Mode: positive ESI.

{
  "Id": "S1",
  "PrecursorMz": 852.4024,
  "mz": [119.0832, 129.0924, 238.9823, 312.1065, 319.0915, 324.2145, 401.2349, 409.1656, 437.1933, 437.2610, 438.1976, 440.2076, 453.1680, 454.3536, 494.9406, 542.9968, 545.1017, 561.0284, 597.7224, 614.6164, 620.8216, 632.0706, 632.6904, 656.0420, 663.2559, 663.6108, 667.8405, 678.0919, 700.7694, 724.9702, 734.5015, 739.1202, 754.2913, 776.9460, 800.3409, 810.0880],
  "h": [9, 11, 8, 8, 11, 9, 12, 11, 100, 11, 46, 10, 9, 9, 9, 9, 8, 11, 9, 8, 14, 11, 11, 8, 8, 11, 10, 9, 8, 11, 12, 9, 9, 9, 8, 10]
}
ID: Best ion formula, uncertain: C48H60NaO12+. The selected precursor is its M+1 isotope peak. Observed at 6.0 min.

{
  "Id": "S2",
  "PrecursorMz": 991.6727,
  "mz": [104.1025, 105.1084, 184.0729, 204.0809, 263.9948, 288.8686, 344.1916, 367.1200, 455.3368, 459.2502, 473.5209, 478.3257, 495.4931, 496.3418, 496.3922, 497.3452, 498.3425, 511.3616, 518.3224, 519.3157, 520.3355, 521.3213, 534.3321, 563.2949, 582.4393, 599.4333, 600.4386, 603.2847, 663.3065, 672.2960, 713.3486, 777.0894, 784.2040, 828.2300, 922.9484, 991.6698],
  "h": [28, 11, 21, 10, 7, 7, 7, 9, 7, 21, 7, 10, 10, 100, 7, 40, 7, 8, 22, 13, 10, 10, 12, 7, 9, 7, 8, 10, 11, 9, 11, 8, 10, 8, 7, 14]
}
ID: Ion formula C48H101N2O14P2+; adduct and structure open. A better scan would help confirm this. Observed at 6.7 min.

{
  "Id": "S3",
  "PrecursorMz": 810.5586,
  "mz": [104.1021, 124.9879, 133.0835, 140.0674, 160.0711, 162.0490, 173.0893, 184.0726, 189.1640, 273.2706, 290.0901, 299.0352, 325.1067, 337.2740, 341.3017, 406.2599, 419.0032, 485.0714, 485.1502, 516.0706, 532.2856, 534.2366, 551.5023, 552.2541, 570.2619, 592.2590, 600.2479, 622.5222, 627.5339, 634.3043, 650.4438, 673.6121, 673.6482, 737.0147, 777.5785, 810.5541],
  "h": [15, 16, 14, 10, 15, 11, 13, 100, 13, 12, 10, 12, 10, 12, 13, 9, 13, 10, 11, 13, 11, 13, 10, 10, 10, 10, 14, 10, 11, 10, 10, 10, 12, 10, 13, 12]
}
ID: Best ion formula, uncertain: C45H81NO9P+. A better scan would help confirm this. Observed at 7.2 min.

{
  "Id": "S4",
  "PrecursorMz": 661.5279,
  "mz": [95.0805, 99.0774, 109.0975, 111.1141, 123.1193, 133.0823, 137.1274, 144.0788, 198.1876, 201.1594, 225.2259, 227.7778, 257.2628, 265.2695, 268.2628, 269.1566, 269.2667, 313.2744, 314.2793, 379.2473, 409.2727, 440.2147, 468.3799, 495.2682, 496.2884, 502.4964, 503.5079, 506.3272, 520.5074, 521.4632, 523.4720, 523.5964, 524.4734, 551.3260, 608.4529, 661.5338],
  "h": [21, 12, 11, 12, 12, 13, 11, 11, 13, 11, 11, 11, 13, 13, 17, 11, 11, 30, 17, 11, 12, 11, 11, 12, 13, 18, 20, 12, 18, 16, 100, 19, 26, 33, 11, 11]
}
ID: Losses from the precursor: C2H8NO4P to 520.5074. Peaks explained: 520.5074 C34H66NO2+, 502.4964 C34H64NO+. Best ion formula, uncertain: C36H74N2O6P+. Observed at 9.4 min.

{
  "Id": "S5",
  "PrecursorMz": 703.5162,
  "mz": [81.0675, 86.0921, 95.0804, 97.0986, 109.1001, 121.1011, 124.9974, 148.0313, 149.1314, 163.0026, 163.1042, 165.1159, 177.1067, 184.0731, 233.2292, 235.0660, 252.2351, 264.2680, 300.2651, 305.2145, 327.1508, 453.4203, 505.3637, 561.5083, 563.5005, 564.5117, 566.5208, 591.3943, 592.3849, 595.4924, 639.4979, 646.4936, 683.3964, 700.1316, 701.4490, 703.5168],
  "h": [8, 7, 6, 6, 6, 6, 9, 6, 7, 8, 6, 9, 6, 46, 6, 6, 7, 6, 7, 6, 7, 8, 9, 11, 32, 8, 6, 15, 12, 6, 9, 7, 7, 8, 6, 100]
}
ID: Losses from the precursor: CH2O2 + H2O to 639.4979. Small ions: 121.1011 C9H13+. Observed at 12.7 min.

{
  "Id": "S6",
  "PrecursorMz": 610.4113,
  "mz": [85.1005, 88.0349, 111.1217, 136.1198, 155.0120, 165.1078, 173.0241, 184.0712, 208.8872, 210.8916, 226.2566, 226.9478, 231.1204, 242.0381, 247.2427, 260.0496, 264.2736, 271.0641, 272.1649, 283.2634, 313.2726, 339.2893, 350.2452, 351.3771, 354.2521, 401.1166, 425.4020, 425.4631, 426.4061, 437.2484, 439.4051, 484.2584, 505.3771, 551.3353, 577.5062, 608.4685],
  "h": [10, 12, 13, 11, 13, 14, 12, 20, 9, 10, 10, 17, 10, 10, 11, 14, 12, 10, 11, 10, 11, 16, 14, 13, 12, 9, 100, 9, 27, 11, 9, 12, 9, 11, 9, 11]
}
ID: Losses from the precursor: C3H9N to 551.3353. Best ion formula, uncertain: C30H61NO9P+. A better scan would help confirm this. Observed at 13.2 min.

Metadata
Source given for the study: Homo sapiens
Instrument: maXis
Preparation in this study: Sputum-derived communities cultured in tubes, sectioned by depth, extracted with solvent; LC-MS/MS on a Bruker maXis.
Material: sputum culture section
Treatment: untreated
Project: 3D WinCF Tubes
